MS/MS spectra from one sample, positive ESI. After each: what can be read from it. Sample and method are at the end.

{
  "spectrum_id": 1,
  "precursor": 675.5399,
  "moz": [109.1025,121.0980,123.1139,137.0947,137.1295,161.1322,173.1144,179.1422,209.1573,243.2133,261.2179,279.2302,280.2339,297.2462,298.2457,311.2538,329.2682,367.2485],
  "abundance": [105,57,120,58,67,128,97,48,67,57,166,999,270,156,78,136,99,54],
  "annotation": ["","C4H13N2O2+","","","","C12H17+","","C12H19O+","","","C13H29N2O3+","C18H31O2+","","","","","",""]
}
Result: Tentatively the lipid PE-Cer 35:1;O2 (C37H75N2O6P, [M+H]+). This scan alone may not settle the call. Confidence 0.68. RT = 450 s

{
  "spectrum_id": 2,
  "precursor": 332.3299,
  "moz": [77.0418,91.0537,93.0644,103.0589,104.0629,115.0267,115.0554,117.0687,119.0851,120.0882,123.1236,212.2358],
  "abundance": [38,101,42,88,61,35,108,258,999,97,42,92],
  "annotation": ["","C7H7+","","","","","","C9H9+","C9H11+","","","C14H30N+"]
}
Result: Tentatively dodecyl-[(4-ethylphenyl)methyl]-dimethylazanium, CCCCCCCCCCCC[N+](C)(C)Cc1ccc(CC)cc1 or a related isomer (C23H42N, [M]+). Confidence 0.58. RT = 494 s.
Candidates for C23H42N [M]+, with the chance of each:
- dodecyl-[(4-ethylphenyl)methyl]-dimethylazanium, CCCCCCCCCCCC[N+](C)(C)Cc1ccc(CC)cc1 (58%)
- none of these (42%)

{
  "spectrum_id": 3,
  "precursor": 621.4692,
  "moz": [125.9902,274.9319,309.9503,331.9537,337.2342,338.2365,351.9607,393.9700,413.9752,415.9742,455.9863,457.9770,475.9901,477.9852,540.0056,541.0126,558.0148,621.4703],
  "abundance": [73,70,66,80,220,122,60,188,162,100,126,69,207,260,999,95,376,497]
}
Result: Tentative composition C35H66NaO7+. This scan alone may not settle the call. Much of the strong signal is not assigned to this ion. RT = 502 s

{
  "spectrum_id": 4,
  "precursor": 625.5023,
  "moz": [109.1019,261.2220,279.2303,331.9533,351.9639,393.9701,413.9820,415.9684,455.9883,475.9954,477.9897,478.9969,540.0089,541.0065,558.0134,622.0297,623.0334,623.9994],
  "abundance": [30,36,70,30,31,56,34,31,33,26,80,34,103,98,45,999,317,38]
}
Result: Tentative composition C37H69O7+. This ion alone may not settle the call. Much of the strong signal is not assigned to this ion. RT = 525 s

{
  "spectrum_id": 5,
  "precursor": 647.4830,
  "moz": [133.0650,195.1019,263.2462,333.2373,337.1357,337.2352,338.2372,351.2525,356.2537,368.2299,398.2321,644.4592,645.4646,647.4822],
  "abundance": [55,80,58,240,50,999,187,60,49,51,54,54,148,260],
  "annotation": ["C9H9O+","C11H15O3+","","","","","","C21H35O4+","","","","","","precursor"]
}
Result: Tentative composition C37H68NaO7+. This ion alone may not settle the call. Confidence 0.72. RT = 526 s

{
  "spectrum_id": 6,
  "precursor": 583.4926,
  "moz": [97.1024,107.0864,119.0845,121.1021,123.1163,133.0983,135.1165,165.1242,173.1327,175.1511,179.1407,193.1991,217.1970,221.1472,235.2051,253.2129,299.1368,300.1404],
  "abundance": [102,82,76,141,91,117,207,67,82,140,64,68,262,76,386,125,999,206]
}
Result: Tentative composition C35H67O6+. This ion alone may not settle the call. Much of the strong signal is not assigned to this ion. RT = 562 s

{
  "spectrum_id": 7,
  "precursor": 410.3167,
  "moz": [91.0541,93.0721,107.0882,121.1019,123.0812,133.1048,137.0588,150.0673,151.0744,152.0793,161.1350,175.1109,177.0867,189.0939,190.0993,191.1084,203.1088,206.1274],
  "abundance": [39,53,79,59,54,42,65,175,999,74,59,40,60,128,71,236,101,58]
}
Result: Fragments with one fitting formula: 123.0812 C8H11O+, 121.1019 C9H13+. Formula: undetermined. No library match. RT = 576 s

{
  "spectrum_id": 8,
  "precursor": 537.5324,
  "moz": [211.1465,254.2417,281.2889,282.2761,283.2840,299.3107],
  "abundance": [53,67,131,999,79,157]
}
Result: Tentative composition C34H69N2O2+. This scan alone may not settle the call. Much of the strong signal is not assigned to this ion. RT = 592 s

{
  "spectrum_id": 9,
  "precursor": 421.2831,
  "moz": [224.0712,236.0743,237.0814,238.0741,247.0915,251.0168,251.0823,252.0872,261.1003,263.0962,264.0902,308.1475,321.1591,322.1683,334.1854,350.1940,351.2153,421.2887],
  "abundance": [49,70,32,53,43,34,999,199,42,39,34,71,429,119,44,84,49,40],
  "annotation": ["C14H10NO2+","","","","","","C15H11N2O2+","","","","","","C20H21N2O2+","C20H22N2O2+•","","","","precursor"]
}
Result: Likely formula C27H36N2O2 ([M+H]+, ion C27H37N2O2+). This scan alone may not settle the call. Confidence 0.72. RT = 597 s.
Candidates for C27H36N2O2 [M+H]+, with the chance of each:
- 1-(2-ethylhexylamino)-4-(pentylamino)anthracene-9,10-dione, CCCCCNc1ccc(NCC(CC)CCCC)c2c1C(=O)c1ccccc1C2=O (9%)
- CCCCCCCCNc1ccc(NCCCCC)c2c1C(=O)c1ccccc1C2=O (in silico) (7%)
- none of these (84%)

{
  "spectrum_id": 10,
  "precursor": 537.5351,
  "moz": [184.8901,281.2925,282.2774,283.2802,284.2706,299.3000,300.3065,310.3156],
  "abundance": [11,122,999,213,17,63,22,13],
  "annotation": ["","","C18H36NO+","","","","",""]
}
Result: Likely formula C34H68N2O2 ([M+H]+, ion C34H69N2O2+). This scan alone may not settle the call. Confidence 0.93. RT = 611 s.
Candidates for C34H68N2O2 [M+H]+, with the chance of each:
- N-[2-(hexadecanoylamino)ethyl]hexadecanamide, CCCCCCCCCCCCCCCC(=O)NCCNC(=O)CCCCCCCCCCCCCCC (45%)
- none of these (55%)

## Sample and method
Sample origin: Mus musculus
Acquired on: maXis
Preparation in this study: Fecal extracts analysed by LC-MS/MS on a maXis qTOF instrument; solvent blanks were run between samples.
Run details: treatment: antibiotics (ampicillin, vancomycin, neomycin, metronidazole) and bile acid gavage; method: maXis qTOF, LC-MS/MS; time: week 1; material: feces
Title: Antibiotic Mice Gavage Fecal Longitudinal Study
Tags: Bile Acids, Gavage Mice, Fecal Longitudinal
Accession: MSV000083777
